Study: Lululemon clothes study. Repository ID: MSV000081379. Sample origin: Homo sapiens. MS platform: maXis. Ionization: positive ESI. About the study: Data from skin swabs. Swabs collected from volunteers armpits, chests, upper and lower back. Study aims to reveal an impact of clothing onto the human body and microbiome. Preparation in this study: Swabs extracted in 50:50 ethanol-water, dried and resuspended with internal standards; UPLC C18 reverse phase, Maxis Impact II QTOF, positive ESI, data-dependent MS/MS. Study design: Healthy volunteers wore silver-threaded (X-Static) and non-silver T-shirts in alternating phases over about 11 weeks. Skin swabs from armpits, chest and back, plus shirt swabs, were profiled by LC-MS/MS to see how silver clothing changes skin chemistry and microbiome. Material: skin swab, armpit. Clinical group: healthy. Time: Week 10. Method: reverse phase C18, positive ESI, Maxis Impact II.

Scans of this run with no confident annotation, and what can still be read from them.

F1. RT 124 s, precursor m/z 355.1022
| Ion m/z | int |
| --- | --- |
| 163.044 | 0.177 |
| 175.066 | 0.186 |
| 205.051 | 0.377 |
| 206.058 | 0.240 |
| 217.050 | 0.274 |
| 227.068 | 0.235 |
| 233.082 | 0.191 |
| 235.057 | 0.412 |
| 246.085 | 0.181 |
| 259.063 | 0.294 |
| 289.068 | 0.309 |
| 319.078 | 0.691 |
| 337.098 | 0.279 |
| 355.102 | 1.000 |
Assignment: Ion C16H19O9+, likely [M+H]+ of C16H18O9; structure open.

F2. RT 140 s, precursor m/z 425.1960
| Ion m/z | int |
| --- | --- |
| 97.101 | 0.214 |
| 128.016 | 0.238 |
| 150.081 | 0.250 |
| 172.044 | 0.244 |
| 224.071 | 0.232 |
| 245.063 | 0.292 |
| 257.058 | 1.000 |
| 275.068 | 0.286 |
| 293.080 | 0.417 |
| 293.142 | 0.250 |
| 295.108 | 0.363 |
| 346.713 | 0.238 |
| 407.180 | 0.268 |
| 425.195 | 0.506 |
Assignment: Fragments with one fitting formula: 97.101 C7H13+.

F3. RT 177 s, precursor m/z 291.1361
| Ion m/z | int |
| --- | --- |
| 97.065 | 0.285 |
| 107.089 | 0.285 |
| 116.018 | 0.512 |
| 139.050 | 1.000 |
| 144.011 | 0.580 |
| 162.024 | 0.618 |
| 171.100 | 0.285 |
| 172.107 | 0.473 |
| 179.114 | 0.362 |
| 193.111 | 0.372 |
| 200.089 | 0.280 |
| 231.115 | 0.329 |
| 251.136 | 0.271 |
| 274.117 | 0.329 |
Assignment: Losses from the precursor: C2H4O2 to 231.115.

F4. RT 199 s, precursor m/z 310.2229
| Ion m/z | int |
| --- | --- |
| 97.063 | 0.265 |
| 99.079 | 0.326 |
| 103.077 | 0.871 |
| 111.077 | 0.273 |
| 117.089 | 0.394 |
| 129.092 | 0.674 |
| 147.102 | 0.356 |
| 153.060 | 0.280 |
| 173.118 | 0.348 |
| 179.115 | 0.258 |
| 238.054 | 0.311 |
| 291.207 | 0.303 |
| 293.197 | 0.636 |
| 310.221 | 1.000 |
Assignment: Formula candidates: C14H32NO6+ 0.33. Losses from the precursor: NH3 to 293.197.

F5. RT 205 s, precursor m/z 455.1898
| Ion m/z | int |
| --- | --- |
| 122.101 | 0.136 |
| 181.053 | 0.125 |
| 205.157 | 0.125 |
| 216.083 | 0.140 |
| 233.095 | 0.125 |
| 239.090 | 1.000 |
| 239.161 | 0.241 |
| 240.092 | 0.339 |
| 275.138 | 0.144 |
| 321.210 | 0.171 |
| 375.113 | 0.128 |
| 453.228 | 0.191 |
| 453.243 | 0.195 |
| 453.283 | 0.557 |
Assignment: Ion formula probably C20H32NaO10+. This ion alone may not settle the call.

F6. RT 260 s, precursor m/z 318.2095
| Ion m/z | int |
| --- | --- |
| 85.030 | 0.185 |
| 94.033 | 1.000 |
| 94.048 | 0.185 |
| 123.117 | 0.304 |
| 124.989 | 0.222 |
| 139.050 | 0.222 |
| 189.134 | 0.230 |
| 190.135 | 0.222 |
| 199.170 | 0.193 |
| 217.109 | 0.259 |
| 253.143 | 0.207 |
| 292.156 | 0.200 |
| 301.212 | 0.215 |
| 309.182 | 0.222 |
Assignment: Formula candidates: C16H32NO3S+ 0.21. Fragments with one fitting formula: 85.030 C4H5O2+.

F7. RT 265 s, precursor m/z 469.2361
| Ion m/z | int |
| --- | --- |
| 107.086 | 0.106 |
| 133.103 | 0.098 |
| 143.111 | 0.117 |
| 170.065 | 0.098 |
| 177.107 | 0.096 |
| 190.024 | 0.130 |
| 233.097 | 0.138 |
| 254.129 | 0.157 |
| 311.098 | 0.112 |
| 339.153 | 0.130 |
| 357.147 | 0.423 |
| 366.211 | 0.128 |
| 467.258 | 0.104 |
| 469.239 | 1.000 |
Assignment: Formula candidates: C23H37N2O6S+ 0.14. Fragments with one fitting formula: 107.086 C8H11+.

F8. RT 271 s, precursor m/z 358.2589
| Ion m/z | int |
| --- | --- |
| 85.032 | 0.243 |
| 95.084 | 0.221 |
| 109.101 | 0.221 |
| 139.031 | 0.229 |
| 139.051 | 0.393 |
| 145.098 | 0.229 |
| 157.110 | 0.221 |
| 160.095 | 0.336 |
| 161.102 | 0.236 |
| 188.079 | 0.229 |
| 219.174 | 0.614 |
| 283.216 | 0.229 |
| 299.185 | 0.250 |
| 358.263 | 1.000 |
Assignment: Losses from the precursor: C3H9N to 299.185.

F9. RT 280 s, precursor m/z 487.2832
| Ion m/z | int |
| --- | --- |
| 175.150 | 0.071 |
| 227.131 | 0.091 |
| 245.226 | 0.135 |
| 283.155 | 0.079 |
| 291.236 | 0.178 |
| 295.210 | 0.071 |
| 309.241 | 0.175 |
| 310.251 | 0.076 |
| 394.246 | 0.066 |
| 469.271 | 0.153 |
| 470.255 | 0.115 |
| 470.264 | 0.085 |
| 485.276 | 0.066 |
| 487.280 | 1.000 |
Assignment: Losses from the precursor: NH3 to 470.255, H2O to 469.271.

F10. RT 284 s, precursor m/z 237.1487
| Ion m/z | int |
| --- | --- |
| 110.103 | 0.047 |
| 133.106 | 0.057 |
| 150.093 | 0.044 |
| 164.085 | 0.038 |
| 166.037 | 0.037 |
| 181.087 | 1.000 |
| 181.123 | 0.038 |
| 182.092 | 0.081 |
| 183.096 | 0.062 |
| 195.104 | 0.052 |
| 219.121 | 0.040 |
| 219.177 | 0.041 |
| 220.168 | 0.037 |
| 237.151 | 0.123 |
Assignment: Ion formula probably C14H21O3+. Estimated probability 0.53.
Possible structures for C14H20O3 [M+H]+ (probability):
  2,3-dimethoxy-5-methyl-6-(3-methylbut-2-enyl)phenol, COc1cc(C)c(CC=C(C)C)c(O)c1OC, p=0.14
  none of these, p=0.86
Peaks:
  237.151: C14H21O3+ precursor
  181.087: C10H13O3+ (loss of C4H8)

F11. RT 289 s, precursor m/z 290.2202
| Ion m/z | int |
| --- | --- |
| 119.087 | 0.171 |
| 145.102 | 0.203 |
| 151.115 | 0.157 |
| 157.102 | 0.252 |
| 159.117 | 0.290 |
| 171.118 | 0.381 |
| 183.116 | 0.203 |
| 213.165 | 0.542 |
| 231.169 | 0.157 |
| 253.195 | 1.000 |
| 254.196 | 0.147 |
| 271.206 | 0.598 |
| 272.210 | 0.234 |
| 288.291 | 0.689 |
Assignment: Ion formula probably C19H29O2+. What was isolated is the M+1 isotope of that ion.

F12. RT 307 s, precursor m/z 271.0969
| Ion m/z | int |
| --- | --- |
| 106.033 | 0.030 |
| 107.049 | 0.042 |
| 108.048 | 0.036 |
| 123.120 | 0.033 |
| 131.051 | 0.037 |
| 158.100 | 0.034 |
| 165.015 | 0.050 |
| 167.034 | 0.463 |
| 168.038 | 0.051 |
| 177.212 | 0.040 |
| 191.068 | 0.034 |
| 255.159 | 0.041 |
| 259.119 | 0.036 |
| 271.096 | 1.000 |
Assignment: Tentatively 5-hydroxy-7-methoxy-2-phenyl-2,3-dihydrochromen-4-one, COc1cc(O)c2c(c1)OC(c1ccccc1)CC2=O or a related isomer (C16H14O4, [M+H]+). Likely class: Flavonoids. Estimated probability 0.52.
Possible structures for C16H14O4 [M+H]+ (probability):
  5-hydroxy-7-methoxy-2-phenyl-2,3-dihydrochromen-4-one, COc1cc(O)c2c(c1)OC(c1ccccc1)CC2=O, p=0.24
  6-hydroxy-5-methoxy-2-phenyl-2,3-dihydrochromen-4-one, COc1c(O)ccc2c1C(=O)CC(c1ccccc1)O2, p=0.15
  Alpinetin, COc1cc(O)cc2c1C(=O)CC(c1ccccc1)O2, p=0.08
  8-Hydroxy-5-methoxyflavanone, COc1ccc(O)c2c1C(=O)CC(c1ccccc1)O2, p=0.04
  none of these, p=0.49
Peaks:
  271.096: C16H15O4+ precursor
  167.034: C8H7O4+
  107.049: C7H7O+

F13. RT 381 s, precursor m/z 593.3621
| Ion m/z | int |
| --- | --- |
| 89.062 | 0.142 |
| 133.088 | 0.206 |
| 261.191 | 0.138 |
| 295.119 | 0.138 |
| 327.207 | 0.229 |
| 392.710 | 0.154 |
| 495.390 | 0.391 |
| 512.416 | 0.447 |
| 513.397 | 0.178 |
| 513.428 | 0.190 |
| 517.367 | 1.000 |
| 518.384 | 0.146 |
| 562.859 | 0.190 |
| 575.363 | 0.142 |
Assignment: Losses from the precursor: H3PO4 to 495.390. Fragments with one fitting formula: 89.062 C4H9O2+.

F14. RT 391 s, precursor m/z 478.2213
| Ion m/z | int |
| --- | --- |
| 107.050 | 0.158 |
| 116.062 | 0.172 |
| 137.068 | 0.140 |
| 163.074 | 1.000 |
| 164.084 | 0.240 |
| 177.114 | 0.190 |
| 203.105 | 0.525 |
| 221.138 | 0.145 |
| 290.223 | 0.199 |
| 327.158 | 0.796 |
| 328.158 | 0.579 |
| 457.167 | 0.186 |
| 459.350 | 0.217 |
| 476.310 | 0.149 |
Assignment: Formula candidates: C28H32NO6+ 0.35.

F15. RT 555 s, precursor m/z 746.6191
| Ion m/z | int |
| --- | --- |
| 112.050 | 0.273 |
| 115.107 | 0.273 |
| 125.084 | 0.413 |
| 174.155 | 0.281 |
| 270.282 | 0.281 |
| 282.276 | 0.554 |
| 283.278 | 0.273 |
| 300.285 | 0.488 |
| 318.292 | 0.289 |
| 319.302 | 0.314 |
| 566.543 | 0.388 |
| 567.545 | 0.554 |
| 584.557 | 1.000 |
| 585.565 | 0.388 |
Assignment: Not annotated.
